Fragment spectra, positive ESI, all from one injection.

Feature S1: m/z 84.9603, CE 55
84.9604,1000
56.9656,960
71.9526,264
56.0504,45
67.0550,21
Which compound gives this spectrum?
Reads as inorganic or metal-containing ion. RT = 2.4 min

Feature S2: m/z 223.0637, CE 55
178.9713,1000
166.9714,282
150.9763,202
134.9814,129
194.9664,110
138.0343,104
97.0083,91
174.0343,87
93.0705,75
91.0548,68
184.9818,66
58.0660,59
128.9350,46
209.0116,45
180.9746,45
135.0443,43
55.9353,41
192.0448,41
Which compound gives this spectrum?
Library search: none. No formula scored well. By mass alone: 93.0705 C7H9+, 91.0548 C7H7+. The spectrum may be mixed. RT = 2.4 min

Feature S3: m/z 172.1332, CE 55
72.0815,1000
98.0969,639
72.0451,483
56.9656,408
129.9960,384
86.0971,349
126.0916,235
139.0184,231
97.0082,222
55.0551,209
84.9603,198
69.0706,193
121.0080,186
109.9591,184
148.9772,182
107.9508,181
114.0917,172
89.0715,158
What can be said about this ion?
C9H18NO2+; most likely C9H17NO2 as [M+H]+. No structure assigned. The spectrum may be mixed. RT = 2.4 min.
Peak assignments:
  55.0551 C4H7+ loss of C5H11NO2
  69.0706 C5H9+ loss of C4H9NO2
  72.0451 C3H6NO+ loss of C6H12O
  72.0815 C4H10N+ loss of C5H8O2
  86.0971 C5H12N+ loss of C4H6O2
  98.0969 C6H12N+ loss of C3H6O2
  114.0917 C6H12NO+ loss of C3H6O
  126.0916 C7H12NO+ loss of C2H6O

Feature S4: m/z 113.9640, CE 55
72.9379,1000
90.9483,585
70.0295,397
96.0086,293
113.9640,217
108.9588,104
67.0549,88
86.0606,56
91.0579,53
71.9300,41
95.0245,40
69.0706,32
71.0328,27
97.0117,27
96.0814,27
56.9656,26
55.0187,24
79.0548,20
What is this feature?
Reads as iron adduct ion (FeC2H4NO+). RT = 2.4 min

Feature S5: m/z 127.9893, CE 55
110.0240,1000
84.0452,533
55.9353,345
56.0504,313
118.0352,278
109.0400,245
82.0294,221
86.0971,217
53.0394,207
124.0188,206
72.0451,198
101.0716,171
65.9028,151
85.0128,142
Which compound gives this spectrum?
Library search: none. No formula scored well. The spectrum may be mixed. RT = 2.4 min

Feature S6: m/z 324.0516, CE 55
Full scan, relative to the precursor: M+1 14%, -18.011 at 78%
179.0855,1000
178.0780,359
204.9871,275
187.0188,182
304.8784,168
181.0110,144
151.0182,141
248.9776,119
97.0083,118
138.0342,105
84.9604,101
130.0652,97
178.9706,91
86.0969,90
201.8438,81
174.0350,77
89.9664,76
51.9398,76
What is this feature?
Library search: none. No formula scored well. By mass alone: 130.0652 C9H8N+, 86.0969 C5H12N+. RT = 2.5 min

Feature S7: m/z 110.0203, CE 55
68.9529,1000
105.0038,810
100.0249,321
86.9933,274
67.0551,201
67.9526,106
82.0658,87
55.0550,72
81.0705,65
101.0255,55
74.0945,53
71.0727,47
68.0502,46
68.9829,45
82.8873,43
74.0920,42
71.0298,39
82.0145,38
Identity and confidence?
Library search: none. No formula scored well. The spectrum may be mixed. RT = 2.5 min

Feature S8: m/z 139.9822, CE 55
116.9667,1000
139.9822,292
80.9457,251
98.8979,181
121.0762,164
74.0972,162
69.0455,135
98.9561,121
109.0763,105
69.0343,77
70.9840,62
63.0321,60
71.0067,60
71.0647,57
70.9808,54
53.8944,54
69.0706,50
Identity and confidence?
Reads as inorganic or metal-containing ion. RT = 2.5 min

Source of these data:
Source: Bacteroides thetaiotaomicron
Acquired on: Thermo Q-Exactive HF
Material: microbial cells
Method: Fmoc-derivatization-LC-HRMS
Strain: ATCC 29148
Treatment: 13C-labelled inulin tracer
Time: 24 h
Data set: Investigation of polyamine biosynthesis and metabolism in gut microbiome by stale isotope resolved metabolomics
